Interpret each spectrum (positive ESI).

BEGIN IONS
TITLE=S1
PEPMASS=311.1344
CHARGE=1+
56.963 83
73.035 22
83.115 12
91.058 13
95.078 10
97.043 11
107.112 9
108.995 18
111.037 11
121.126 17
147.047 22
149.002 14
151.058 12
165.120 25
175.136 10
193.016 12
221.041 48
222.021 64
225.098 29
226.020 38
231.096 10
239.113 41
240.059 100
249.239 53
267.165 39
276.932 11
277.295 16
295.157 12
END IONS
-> Likely siloxane background ion. A better scan would help confirm this. It comes off at 2007 s.

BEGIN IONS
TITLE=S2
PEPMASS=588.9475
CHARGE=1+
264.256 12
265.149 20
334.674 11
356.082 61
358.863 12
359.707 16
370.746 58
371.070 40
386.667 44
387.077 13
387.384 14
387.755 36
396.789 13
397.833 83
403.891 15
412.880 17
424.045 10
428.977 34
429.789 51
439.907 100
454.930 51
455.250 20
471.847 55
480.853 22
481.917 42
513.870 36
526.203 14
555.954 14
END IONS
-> Likely inorganic or metal-containing ion. It comes off at 2007 s.

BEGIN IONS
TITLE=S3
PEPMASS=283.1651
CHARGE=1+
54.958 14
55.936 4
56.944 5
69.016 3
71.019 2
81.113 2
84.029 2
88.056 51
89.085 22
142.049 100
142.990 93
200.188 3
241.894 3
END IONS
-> Ion formula probably C14H23N2O4+. Some main peaks are unassigned, so the spectrum may be mixed. It comes off at 2007 s.

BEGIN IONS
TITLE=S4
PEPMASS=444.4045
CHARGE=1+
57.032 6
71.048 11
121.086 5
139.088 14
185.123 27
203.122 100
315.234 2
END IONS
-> Composition C26H54NO4+; not identified further. A better scan would help confirm this. Some main peaks are unassigned, so the spectrum may be mixed. It comes off at 2007 s.

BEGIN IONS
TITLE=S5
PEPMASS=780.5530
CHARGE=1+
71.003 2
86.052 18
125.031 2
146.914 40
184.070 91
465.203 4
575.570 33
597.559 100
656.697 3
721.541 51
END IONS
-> Likely formula C44H78NO8P ([M+H]+, ion C44H79NO8P+). It comes off at 2007 s.

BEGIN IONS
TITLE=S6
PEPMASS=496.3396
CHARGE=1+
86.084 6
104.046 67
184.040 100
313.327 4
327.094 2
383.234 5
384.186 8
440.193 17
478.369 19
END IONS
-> Composition C24H51NO7P+; not identified further. A better scan would help confirm this. It comes off at 2007 s.

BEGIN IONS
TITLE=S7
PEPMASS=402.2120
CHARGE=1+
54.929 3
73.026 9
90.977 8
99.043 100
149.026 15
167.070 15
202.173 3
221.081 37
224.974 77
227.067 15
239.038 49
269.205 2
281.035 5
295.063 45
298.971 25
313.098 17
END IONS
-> Likely siloxane background ion. A better scan would help confirm this. It comes off at 2008 s.

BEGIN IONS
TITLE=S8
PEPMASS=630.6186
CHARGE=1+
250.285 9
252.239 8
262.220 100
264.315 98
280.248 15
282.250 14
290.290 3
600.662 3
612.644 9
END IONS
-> Composition C42H80NO2+; not identified further. A better scan would help confirm this. Some main peaks are unassigned, so the spectrum may be mixed. It comes off at 2008 s.

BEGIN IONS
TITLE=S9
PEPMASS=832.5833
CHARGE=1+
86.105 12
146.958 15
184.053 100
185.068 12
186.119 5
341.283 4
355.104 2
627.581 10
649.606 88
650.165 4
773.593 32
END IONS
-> Composition C46H84NNaO8P+; not identified further. A better scan would help confirm this. It comes off at 2008 s.

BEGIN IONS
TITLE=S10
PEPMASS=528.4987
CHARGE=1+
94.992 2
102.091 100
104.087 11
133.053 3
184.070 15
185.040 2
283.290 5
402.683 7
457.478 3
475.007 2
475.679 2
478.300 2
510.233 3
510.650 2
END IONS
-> Ion formula probably C32H66NO4+. It comes off at 2008 s.

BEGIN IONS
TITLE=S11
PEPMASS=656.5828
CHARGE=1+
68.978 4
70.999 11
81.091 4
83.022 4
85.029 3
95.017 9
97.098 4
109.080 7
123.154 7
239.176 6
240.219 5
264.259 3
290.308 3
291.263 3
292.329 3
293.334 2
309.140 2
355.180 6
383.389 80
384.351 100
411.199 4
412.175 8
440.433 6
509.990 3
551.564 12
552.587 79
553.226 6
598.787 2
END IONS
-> Ion formula probably C39H78NO6+. It comes off at 2008 s.

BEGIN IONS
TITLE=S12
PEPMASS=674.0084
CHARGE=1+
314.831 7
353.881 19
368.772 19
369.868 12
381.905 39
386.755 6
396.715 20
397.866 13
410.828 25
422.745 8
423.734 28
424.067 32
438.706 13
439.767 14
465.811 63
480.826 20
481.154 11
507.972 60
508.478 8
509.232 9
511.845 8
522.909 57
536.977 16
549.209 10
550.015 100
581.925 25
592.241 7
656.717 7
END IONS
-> Likely inorganic or metal-containing ion. It comes off at 2008 s.

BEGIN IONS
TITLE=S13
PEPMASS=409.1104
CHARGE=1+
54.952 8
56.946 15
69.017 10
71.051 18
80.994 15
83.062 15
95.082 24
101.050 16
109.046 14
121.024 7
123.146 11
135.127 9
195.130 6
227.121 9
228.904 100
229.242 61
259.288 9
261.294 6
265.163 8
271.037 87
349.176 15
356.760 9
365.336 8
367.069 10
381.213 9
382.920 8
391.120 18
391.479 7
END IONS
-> Ion formula probably C17H22NaO10+. Some main peaks are unassigned, so the spectrum may be mixed. It comes off at 2008 s.

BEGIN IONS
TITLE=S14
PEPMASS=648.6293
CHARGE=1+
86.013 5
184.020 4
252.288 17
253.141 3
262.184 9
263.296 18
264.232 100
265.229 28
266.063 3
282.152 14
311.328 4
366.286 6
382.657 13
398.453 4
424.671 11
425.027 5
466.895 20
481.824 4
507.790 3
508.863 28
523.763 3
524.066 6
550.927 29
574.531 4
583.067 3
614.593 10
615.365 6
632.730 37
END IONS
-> Ion formula probably C42H82NO3+. Some main peaks are unassigned, so the spectrum may be mixed. It comes off at 2008 s.

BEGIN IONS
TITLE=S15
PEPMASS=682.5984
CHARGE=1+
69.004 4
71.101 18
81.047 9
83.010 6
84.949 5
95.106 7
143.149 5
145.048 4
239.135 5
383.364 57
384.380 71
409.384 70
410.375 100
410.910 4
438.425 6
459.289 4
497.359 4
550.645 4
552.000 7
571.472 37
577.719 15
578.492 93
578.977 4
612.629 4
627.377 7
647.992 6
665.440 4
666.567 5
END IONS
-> Composition C41H80NO6+; not identified further. A better scan would help confirm this. It comes off at 2008 s.

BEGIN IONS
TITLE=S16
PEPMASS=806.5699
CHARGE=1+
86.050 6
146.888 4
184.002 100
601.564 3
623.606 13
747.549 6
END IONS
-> Likely formula C46H80NO8P ([M+H]+, ion C46H81NO8P+). It comes off at 2010 s.

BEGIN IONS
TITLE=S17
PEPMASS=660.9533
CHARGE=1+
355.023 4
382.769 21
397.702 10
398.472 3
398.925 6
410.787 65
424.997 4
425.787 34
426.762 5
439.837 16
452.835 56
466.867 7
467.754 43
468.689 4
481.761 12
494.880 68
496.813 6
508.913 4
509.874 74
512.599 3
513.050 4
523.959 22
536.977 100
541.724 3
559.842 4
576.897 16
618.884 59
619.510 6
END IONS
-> Likely inorganic or metal-containing ion. It comes off at 2010 s.

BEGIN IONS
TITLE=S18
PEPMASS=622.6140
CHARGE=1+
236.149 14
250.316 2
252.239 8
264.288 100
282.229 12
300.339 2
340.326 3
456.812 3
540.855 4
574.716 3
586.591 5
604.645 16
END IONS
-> Composition C40H80NO3+; not identified further. A better scan would help confirm this. Some main peaks are unassigned, so the spectrum may be mixed. It comes off at 2010 s.

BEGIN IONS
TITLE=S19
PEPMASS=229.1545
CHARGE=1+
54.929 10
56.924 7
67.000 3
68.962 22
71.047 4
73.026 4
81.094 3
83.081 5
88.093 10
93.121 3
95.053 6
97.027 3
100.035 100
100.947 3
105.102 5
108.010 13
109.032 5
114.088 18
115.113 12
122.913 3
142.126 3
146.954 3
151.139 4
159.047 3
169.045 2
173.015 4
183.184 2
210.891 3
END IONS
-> Ion formula probably C11H21N2O3+. A better scan would help confirm this. Some main peaks are unassigned, so the spectrum may be mixed. It comes off at 2010 s.

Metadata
Source: Homo sapiens
Acquired on: Orbitrap Eclipse
Material: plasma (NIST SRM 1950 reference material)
Method: MS/MS in quadrupole linear ion trap
Project: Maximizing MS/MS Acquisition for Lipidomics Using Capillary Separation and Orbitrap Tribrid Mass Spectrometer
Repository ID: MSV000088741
